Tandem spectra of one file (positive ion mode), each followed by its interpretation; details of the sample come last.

dict(Id=1, PrecursorMz=371.2278, Z="1+", mzs=np.array([84.045, 87.044, 89.060, 129.066, 133.086, 177.113, 336.112, 336.149, 354.122, 354.159]), intensities=np.array([5, 5, 100, 4, 55, 11, 6, 4, 8, 4]), ann=["", "C4H7O2+", "C4H9O2+", "", "C6H13O3+", "C8H17O4+", "", "", "", ""])
Call: Tentatively Octaethylene glycol, OCCOCCOCCOCCOCCOCCOCCOCCO (C16H34O9, [M+H]+). RT 3.5 min.
Structure candidates for C16H34O9 [M+H]+, most likely first: Octaethylene glycol, OCCOCCOCCOCCOCCOCCOCCOCCO (0.65); not listed (0.35)

dict(Id=2, PrecursorMz=306.1703, Z="1+", mzs=np.array([96.082, 205.086, 214.086, 228.139, 253.108, 256.133, 260.165, 274.144, 288.160, 306.170]), intensities=np.array([13, 4, 3, 9, 2, 13, 5, 22, 18, 100]), ann=["", "C12H13O3+", "", "C15H18NO+", "", "C16H18NO2+", "C16H22NO2+", "C16H20NO3+", "C17H22NO3+", "C17H24NO4+ (precursor)"])
Call: C17H24NO4+; most likely C17H23NO4 as [M+H]+. No structure assigned. RT 3.5 min.

dict(Id=3, PrecursorMz=381.2386, Z="1+", mzs=np.array([95.086, 105.070, 109.101, 119.086, 145.101, 201.164, 211.148, 229.159, 246.186, 381.240]), intensities=np.array([7, 37, 10, 25, 6, 7, 6, 16, 18, 100]), ann=["C7H11+", "C8H9+", "C8H13+", "C9H11+", "C11H13+", "C15H21+", "", "C16H21O+", "C16H24NO+", "C20H33N2O5+ (precursor)"])
Call: Best ion formula, uncertain: C20H33N2O5+. Another ion of the same compound would help confirm this. RT 3.5 min.

dict(Id=4, PrecursorMz=254.1600, Z="1+", mzs=np.array([117.055, 131.070, 153.102, 194.081, 208.097, 212.128, 236.092, 236.128, 237.113, 237.133]), intensities=np.array([100, 21, 4, 3, 2, 2, 5, 4, 2, 14]), ann=["C5H9O3+", "C6H11O3+", "", "", "", "", "", "", "", "C10H21O6+"])
Call: Tentatively methyl 2-[2-[2-(2-methoxyethoxy)ethoxy]ethoxy]acetate, COCCOCCOCCOCC(=O)OC or a related isomer (C10H20O6, [M+NH4]+). Likely class: Carboxylic acids and derivatives. RT 3.5 min.
Structure candidates for C10H20O6 [M+NH4]+, most likely first: methyl 2-[2-[2-(2-methoxyethoxy)ethoxy]ethoxy]acetate, COCCOCCOCCOCC(=O)OC (0.36); 2-methoxyethyl 2-[2-(2-methoxyethoxy)ethoxy]acetate, COCCOCCOCC(=O)OCCOC (0.04); not listed (0.60)

dict(Id=5, PrecursorMz=432.2805, Z="1+", mzs=np.array([87.044, 89.060, 131.070, 133.086, 177.112, 221.138, 283.175, 327.202, 371.228, 415.254]), intensities=np.array([5, 100, 2, 71, 18, 3, 2, 2, 2, 17]), ann=["C4H7O2+", "C4H9O2+ from *CCOCCO", "", "C6H13O3+ from *CCOCCOCCO", "C8H17O4+ from *CCOCCOCCOCCO", "", "", "", "", "C18H39O10+"])
Call: [M+NH4]+ of C18H38O10, probably Nonaethylene glycol, OCCOCCOCCOCCOCCOCCOCCOCCOCCO. RT 3.6 min.
Structure candidates for C18H38O10 [M+NH4]+, most likely first: Nonaethylene glycol, OCCOCCOCCOCCOCCOCCOCCOCCOCCO (0.88); not listed (0.12)

dict(Id=6, PrecursorMz=386.1815, mzs=np.array([287.128, 305.102, 305.139, 323.113, 333.097, 333.134, 351.107, 351.145, 369.119, 369.155]), intensities=np.array([47, 66, 55, 51, 52, 79, 100, 90, 55, 42]), ann=["C17H19O4+", "C16H17O6+", "C17H21O5+", "C16H19O7+", "", "C18H21O6+", "", "C18H23O7+", "", "C18H25O8+"])
Call: C18H28NO8+; most likely C18H24O8 as [M+NH4]+. No structure assigned. RT 3.6 min.

dict(Id=7, PrecursorMz=340.2598, Z="1+", mzs=np.array([96.081, 113.107, 114.091, 209.165, 227.176, 305.103, 322.129, 322.249, 323.115, 340.259]), intensities=np.array([20, 10, 20, 49, 23, 10, 12, 100, 12, 86]), ann=["C6H10N+", "C6H13N2+", "C6H12NO+", "C12H21N2O+", "C12H23N2O2+", "", "", "C18H32N3O2+", "", "C18H34N3O3+ (precursor)"])
Call: Tentatively O=C1CCCCCNC(=O)CCCCCNC(=O)CCCCCN1 (C18H33N3O3, [M+H]+). Likely class: Lactams. RT 3.6 min.
Structure candidates, most likely first: O=C1CCCCCNC(=O)CCCCCNC(=O)CCCCCN1 as [M+H]+ (0.67); 6-[6-(6-aminohexanoylamino)hexanoylamino]hexanoic acid, NCCCCCC(=O)NCCCCCC(=O)NCCCCCC(=O)O as [M+H-H2O]+ (0.03); not listed (0.30)

dict(Id=8, PrecursorMz=446.1665, Z="1+", mzs=np.array([87.044, 89.060, 103.039, 133.086, 347.112, 365.123, 383.134, 393.117, 393.156, 411.124]), intensities=np.array([30, 76, 100, 57, 42, 49, 29, 54, 34, 62]), ann=["C4H7O2+", "C4H9O2+", "C4H7O3+", "C6H13O3+", "C18H19O7+", "C18H21O8+", "C18H23O9+", "C19H21O9+", "", ""])
Call: C19H28NO11+; most likely C19H24O11 as [M+NH4]+. No structure assigned. RT 3.7 min.

dict(Id=9, PrecursorMz=416.1921, mzs=np.array([99.044, 103.039, 317.102, 317.139, 335.113, 353.122, 363.107, 363.145, 381.117, 381.156]), intensities=np.array([50, 68, 46, 41, 69, 46, 79, 59, 100, 54]), ann=["C5H7O2+", "C4H7O3+", "C17H17O6+", "C18H21O5+", "C17H19O7+", "C17H21O8+", "", "C19H23O7+", "", "C19H25O8+"])
Call: C19H30NO9+; most likely C19H26O9 as [M+NH4]+. No structure assigned. RT 3.7 min.

dict(Id=10, PrecursorMz=328.1969, Z="1+", mzs=np.array([87.044, 89.060, 117.055, 133.086, 161.081, 177.112, 293.104, 311.117, 311.172, 328.193]), intensities=np.array([3, 28, 100, 16, 7, 6, 4, 4, 15, 3]), ann=["", "C4H9O2+", "C5H9O3+", "C6H13O3+", "C7H13O4+", "C8H17O4+", "", "", "", ""])
Call: Tentatively COC(=O)COCCOCCOCCOCCOCCO or a related isomer (C13H26O8, [M+NH4]+). RT 3.7 min.
Structure candidates for C13H26O8 [M+NH4]+, most likely first: COC(=O)COCCOCCOCCOCCOCCO (0.24); not listed (0.76)

dict(Id=11, PrecursorMz=285.1522, Z="1+", mzs=np.array([91.054, 93.070, 97.065, 119.086, 159.117, 177.127, 195.138, 225.131, 268.117, 285.152]), intensities=np.array([6, 4, 4, 15, 4, 4, 4, 14, 3, 100]), ann=["C7H7+", "C7H9+", "C6H9O+", "C9H11+", "C12H15+", "C12H17O+", "C12H19O2+", "C13H21OS+", "", "C15H25O3S+ (precursor)"])
Call: Best ion formula, uncertain: C15H25O3S+. RT 3.7 min.

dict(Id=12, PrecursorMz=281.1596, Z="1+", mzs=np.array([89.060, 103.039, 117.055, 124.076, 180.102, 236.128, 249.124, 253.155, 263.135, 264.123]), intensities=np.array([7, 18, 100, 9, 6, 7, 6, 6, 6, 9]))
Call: Fragments with one fitting formula: 124.076 C7H10NO+, 117.055 C5H9O3+, 103.039 C4H7O3+, 89.060 C4H9O2+. Formula candidates: C12H25O7+ (score 0.26, explains 42%). RT 3.8 min.

dict(Id=13, PrecursorMz=342.1762, Z="1+", mzs=np.array([80.050, 87.044, 103.039, 117.055, 261.112, 282.133, 289.107, 307.118, 325.125, 342.174]), intensities=np.array([13, 35, 22, 100, 10, 11, 10, 18, 15, 10]), ann=["", "C4H7O2+", "C4H7O3+", "C5H9O3+", "", "", "", "", "", "C13H28NO9+ (precursor)"])
Call: Tentatively COC(=O)COCCOCCOCCOCCOCC(=O)O or a related isomer (C13H24O9, [M+NH4]+). Likely class: Carboxylic acids and derivatives. RT 3.8 min.
Structure candidates for C13H24O9 [M+NH4]+, most likely first: COC(=O)COCCOCCOCCOCCOCC(=O)O (0.24); not listed (0.76)

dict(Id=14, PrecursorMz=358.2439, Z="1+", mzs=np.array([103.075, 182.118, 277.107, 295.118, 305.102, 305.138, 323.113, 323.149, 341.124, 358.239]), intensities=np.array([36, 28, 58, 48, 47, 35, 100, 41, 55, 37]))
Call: The ion is C15H36NO8+. Some main peaks are unassigned, so the spectrum may be mixed. RT 3.9 min.

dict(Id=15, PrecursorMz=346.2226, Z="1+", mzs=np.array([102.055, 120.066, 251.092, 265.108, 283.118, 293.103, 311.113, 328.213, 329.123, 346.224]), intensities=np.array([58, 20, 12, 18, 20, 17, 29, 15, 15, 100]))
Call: C17H32NO6+; most likely C17H31NO6 as [M+H]+. No structure assigned. RT 3.9 min.

dict(Id=16, PrecursorMz=372.2232, Z="1+", mzs=np.array([89.060, 117.055, 133.086, 161.081, 291.123, 309.134, 319.118, 337.128, 355.139, 355.196]), intensities=np.array([31, 100, 24, 10, 10, 6, 11, 18, 9, 10]), ann=["C4H9O2+", "C5H9O3+", "C6H13O3+", "C7H13O4+", "", "", "", "", "", "C15H31O9+"])
Call: Tentatively COC(=O)COCCOCCOCCOCCOCCOCCO or a related isomer (C15H30O9, [M+NH4]+). Likely class: Carboxylic acids and derivatives. RT 3.9 min.
Structure candidates for C15H30O9 [M+NH4]+, most likely first: COC(=O)COCCOCCOCCOCCOCCOCCO (0.17); O=C(O)CCOCCOCCOCCOCCOCCOCCO (0.04); not listed (0.79)

dict(Id=17, PrecursorMz=188.1283, Z="1+", mzs=np.array([83.086, 97.101, 107.086, 124.112, 125.096, 135.081, 142.123, 152.107, 153.091, 170.118]), intensities=np.array([11, 26, 34, 15, 37, 25, 20, 15, 23, 100]), ann=["C6H11+", "C7H13+", "C8H11+", "C8H14N+", "C8H13O+", "C9H11O+", "C8H16NO+", "C9H14NO+", "C9H13O2+", "C9H16NO2+"])
Call: Tentatively 9-amino-9-oxononanoic acid, NC(=O)CCCCCCCC(=O)O (C9H17NO3, [M+H]+). RT 4.0 min.
Structure candidates for C9H17NO3 [M+H]+, most likely first: 9-amino-9-oxononanoic acid, NC(=O)CCCCCCCC(=O)O (0.53); 8-amino-7-oxononanoic acid, CC(N)C(=O)CCCCCC(=O)O (0.07); 8-amino-2-methyl-8-oxooctanoic acid, CC(CCCCCC(N)=O)C(=O)O (0.05); not listed (0.35)

dict(Id=18, PrecursorMz=402.2701, Z="1+", mzs=np.array([89.060, 103.075, 133.086, 147.102, 177.112, 303.123, 321.134, 349.129, 367.140, 385.243]), intensities=np.array([81, 100, 58, 36, 12, 17, 19, 22, 27, 22]), ann=["C4H9O2+", "C5H11O2+", "C6H13O3+", "C7H15O3+", "C8H17O4+", "", "", "", "", "C17H37O9+"])
Call: Tentatively COCCOCCOCCOCCOCCOCCOCCOCCO or a related isomer (C17H36O9, [M+NH4]+). RT 4.1 min.
Structure candidates for C17H36O9 [M+NH4]+, most likely first: COCCOCCOCCOCCOCCOCCOCCOCCO (0.35); not listed (0.65)

dict(Id=19, PrecursorMz=472.1818, Z="1+", mzs=np.array([327.123, 331.118, 345.133, 359.113, 373.128, 377.123, 391.139, 401.116, 419.130, 437.142]), intensities=np.array([33, 33, 36, 36, 59, 37, 60, 33, 85, 100]), ann=["C19H19O5+", "C18H19O6+", "C19H21O6+", "C19H19O7+", "C20H21O7+", "C19H21O8+", "C20H23O8+", "", "", ""])
Call: The ion is C21H30NO11+. RT 4.1 min.

dict(Id=20, PrecursorMz=428.1549, mzs=np.array([329.139, 347.112, 347.150, 357.133, 365.123, 375.106, 375.144, 393.118, 393.155, 411.127]), intensities=np.array([59, 61, 65, 48, 48, 49, 90, 98, 100, 47]), ann=["", "C18H19O7+", "", "", "C18H21O8+", "", "", "C19H21O9+", "", ""])
Call: C19H26NO10+; most likely C19H22O10 as [M+NH4]+. No structure assigned. RT 4.1 min.

dict(Id=21, PrecursorMz=416.2493, Z="1+", mzs=np.array([89.060, 117.055, 133.086, 161.081, 335.113, 363.107, 363.145, 381.117, 381.156, 399.223]), intensities=np.array([37, 100, 27, 11, 9, 8, 11, 13, 12, 7]), ann=["C4H9O2+", "C5H9O3+", "C6H13O3+", "C7H13O4+", "", "", "", "", "", "C17H35O10+"])
Call: Tentatively COC(=O)COCCOCCOCCOCCOCCOCCOCCO or a related isomer (C17H34O10, [M+NH4]+). Likely class: Carboxylic acids and derivatives. RT 4.1 min.
Structure candidates for C17H34O10 [M+NH4]+, most likely first: COC(=O)COCCOCCOCCOCCOCCOCCOCCO (0.38); not listed (0.62)

dict(Id=22, PrecursorMz=430.2650, Z="1+", mzs=np.array([89.060, 103.039, 113.060, 117.055, 133.086, 331.119, 349.130, 377.124, 377.162, 395.135]), intensities=np.array([19, 17, 100, 39, 13, 10, 15, 15, 10, 20]), ann=["C4H9O2+", "C4H7O3+", "C6H9O2+", "C5H9O3+", "C6H13O3+", "", "", "", "", ""])
Call: C18H40NO10+; most likely C18H36O10 as [M+NH4]+. No structure assigned. RT 4.3 min.

dict(Id=23, PrecursorMz=400.1971, mzs=np.array([273.112, 301.107, 319.118, 319.154, 337.128, 347.112, 347.149, 365.123, 365.161, 383.134]), intensities=np.array([36, 38, 58, 35, 48, 58, 53, 100, 55, 52]), ann=["C16H17O4+", "C17H17O5+", "C17H19O6+", "C18H23O5+", "C17H21O7+", "", "C19H23O6+", "", "C19H25O7+", ""])
Call: C19H30NO8+; most likely C19H26O8 as [M+NH4]+. No structure assigned. RT 4.3 min.

dict(Id=24, PrecursorMz=318.1681, Z="1+", mzs=np.array([89.060, 107.026, 133.086, 151.052, 177.112, 195.079, 265.108, 283.118, 301.142, 318.171]), intensities=np.array([100, 90, 63, 56, 13, 37, 9, 13, 76, 14]), ann=["C4H9O2+", "C4H8ClO+", "C6H13O3+", "C6H12ClO2+", "", "", "", "", "C12H26ClO6+", "C12H29ClNO6+ (precursor)"])
Call: Tentatively OCCOCCOCCOCCOCCOCCCl (C12H25ClO6, [M+NH4]+). RT 4.4 min.
Structure candidates for C12H25ClO6 [M+NH4]+, most likely first: OCCOCCOCCOCCOCCOCCCl (0.56); not listed (0.44)

dict(Id=25, PrecursorMz=370.1498, mzs=np.array([271.133, 289.107, 289.144, 307.118, 317.102, 317.139, 335.112, 335.150, 353.123, 353.161]), intensities=np.array([36, 50, 50, 48, 38, 73, 87, 100, 70, 65]), ann=["", "C16H17O5+", "", "C16H19O6+", "C17H17O6+", "", "C17H19O7+", "", "C17H21O8+", ""])
Call: C17H24NO8+; most likely C17H20O8 as [M+NH4]+. No structure assigned. RT 4.4 min.

dict(Id=26, PrecursorMz=474.1979, mzs=np.array([87.044, 89.060, 103.039, 113.060, 117.055, 131.070, 133.086, 393.156, 421.150, 439.165]), intensities=np.array([7, 19, 4, 100, 8, 5, 13, 3, 4, 4]), ann=["C4H7O2+", "C4H9O2+", "C4H7O3+", "C6H9O2+", "C5H9O3+", "C6H11O3+", "C6H13O3+", "", "", ""])
Call: C21H32NO11+; most likely C21H28O11 as [M+NH4]+. No structure assigned. A better scan would help confirm this. RT 4.4 min.

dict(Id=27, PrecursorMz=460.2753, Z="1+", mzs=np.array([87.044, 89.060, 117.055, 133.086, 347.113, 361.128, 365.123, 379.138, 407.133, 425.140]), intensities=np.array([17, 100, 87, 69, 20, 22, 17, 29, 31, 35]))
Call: C19H42NO11+; most likely C19H38O11 as [M+NH4]+. No structure assigned. Some main peaks are unassigned, so the spectrum may be mixed. RT 4.5 min.

dict(Id=28, PrecursorMz=470.3701, Z="1+", mzs=np.array([100.112, 139.087, 182.154, 209.165, 210.149, 226.191, 326.280, 336.228, 435.333, 453.344]), intensities=np.array([20, 2, 6, 25, 22, 9, 4, 8, 27, 100]), ann=["C6H14N+", "", "C11H20NO+", "C12H21N2O+", "C12H20NO2+", "C12H24N3O+", "C18H36N3O2+", "", "C24H43N4O3+", "C24H45N4O4+"])
Call: Tentatively O=C1CCCCC(=O)NCCCCCCNC(=O)CCCCC(=O)NCCCCCCN1 (C24H44N4O4, [M+NH4]+). RT 4.5 min.
Structure candidates for C24H44N4O4 [M+NH4]+, most likely first: O=C1CCCCC(=O)NCCCCCCNC(=O)CCCCC(=O)NCCCCCCN1 (0.68); not listed (0.32)

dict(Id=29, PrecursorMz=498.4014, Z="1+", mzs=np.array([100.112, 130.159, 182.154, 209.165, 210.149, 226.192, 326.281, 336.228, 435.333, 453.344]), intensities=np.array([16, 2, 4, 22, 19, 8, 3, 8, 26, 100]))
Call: Precursor loses C2H7N to 453.344. Fragments with one fitting formula: 100.112 C6H14N+. RT 4.5 min.

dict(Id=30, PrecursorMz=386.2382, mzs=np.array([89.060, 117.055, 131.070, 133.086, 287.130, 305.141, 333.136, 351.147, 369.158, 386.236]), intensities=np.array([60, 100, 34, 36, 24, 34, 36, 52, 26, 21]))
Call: C16H36NO9+; most likely C16H32O9 as [M+NH4]+. No structure assigned. Some main peaks are unassigned, so the spectrum may be mixed. RT 4.5 min.

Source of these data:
Source given for the study: Ocean Environmental Samples
MS platform: Q Exactive
This injection: method: Q Exactive
Project: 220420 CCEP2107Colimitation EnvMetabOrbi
